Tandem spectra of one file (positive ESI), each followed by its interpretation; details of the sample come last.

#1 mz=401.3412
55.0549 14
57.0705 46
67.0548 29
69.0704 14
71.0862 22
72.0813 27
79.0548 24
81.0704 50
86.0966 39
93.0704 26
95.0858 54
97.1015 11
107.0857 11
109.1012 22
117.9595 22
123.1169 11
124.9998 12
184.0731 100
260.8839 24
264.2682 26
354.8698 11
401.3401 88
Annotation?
Small ions: 95.0858 C7H11+, 86.0966 C5H12N+, 81.0704 C6H9+, 72.0813 C4H10N+, 67.0548 C5H7+. Formula: undetermined. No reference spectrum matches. Elutes at 347 s.

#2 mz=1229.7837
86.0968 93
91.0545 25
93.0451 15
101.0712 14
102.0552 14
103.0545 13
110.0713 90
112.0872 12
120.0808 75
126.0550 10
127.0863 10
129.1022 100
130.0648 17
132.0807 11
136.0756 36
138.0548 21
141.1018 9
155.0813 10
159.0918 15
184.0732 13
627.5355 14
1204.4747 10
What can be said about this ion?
Small ions: 136.0756 C8H10NO+, 129.1022 C6H13N2O+, 120.0808 C8H10N+, 110.0713 C5H8N3+, 86.0968 C5H12N+. Formula: undetermined. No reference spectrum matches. Elutes at 351 s.

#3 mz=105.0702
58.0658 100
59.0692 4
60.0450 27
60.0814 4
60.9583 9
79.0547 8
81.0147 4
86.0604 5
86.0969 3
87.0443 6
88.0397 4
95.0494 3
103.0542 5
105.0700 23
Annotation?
Small ions: 103.0542 C8H7+, 79.0547 C6H7+. Formula: undetermined. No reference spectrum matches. Elutes at 351 s.

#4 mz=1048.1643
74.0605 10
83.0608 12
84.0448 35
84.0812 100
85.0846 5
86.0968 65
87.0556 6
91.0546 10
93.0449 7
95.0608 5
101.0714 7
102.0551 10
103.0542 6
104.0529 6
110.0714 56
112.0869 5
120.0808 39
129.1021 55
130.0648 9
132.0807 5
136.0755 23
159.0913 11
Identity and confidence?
Small ions: 129.1021 C6H13N2O+, 120.0808 C8H10N+, 110.0714 C5H8N3+, 86.0968 C5H12N+, 84.0812 C5H10N+. Formula: undetermined. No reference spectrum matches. Elutes at 352 s.

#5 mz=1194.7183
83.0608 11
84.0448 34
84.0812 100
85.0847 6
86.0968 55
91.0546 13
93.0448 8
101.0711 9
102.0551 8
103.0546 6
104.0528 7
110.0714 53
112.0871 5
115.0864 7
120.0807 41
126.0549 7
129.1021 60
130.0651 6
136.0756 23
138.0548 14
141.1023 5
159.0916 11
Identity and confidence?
Small ions: 129.1021 C6H13N2O+, 120.0807 C8H10N+, 110.0714 C5H8N3+, 86.0968 C5H12N+, 84.0812 C5H10N+. Formula: undetermined. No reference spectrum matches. Elutes at 353 s.

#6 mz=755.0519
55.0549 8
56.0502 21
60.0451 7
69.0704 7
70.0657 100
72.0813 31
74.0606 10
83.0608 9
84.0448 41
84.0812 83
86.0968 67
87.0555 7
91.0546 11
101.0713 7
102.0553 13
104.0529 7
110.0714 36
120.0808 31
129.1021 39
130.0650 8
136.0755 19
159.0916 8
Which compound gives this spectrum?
Small ions: 129.1021 C6H13N2O+, 86.0968 C5H12N+, 84.0812 C5H10N+, 84.0448 C4H6NO+, 70.0657 C4H8N+. Formula: undetermined. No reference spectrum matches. Elutes at 354 s.

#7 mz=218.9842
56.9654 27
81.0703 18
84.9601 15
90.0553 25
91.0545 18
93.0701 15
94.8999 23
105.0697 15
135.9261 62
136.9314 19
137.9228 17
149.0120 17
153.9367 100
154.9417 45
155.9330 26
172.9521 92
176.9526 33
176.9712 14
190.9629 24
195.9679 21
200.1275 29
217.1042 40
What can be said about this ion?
Reads as inorganic or metal-containing ion. This scan alone may not settle the call. Estimated probability 0.78. Elutes at 355 s.

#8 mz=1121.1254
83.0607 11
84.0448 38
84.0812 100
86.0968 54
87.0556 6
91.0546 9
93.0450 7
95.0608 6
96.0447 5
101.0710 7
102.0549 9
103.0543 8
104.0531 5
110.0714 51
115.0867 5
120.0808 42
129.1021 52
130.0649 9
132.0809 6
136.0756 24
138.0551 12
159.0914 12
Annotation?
Small ions: 129.1021 C6H13N2O+, 120.0808 C8H10N+, 110.0714 C5H8N3+, 86.0968 C5H12N+, 84.0812 C5H10N+. Formula: undetermined. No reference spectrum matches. Elutes at 356 s.

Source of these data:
Acquired on: Q Exactive Plus
Sample: run type: pooled QC; method: C8 column, positive mode, Q Exactive Plus
Title: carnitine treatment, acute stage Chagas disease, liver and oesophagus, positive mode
